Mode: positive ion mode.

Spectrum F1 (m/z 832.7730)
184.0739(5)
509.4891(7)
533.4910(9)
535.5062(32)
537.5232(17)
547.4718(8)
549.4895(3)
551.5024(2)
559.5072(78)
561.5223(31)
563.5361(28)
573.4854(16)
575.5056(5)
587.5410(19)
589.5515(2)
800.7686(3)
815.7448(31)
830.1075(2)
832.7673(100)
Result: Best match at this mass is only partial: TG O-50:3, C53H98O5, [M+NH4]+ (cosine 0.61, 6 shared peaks). It comes off at 633 s.

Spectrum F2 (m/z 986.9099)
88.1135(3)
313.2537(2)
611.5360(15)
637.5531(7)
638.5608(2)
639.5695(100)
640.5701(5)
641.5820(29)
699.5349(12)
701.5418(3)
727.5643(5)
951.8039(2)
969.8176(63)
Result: Best ion formula, uncertain: C63H120NO6+. A better scan would help confirm this. It comes off at 643 s.

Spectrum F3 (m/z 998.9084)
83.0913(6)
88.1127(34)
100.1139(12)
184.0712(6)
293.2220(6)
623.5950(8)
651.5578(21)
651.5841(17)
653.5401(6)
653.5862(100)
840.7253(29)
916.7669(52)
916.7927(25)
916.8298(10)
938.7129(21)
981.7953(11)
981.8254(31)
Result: Best ion formula, uncertain: C64H120NO6+. Class: Glycerolipids. Estimated probability 0.85. It comes off at 645 s.
Fragment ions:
  623.5950 C40H79O4+
  651.5578 C40H75O6+
  653.5862 C44H77O3+
  840.7253 C54H96O6+•
  916.8298 C58H110NO6+ loss of C6H10

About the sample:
Species: Mus musculus
Sample: enos background: +/+; health: diabetic; genotype: db/db; material: kidney
Title: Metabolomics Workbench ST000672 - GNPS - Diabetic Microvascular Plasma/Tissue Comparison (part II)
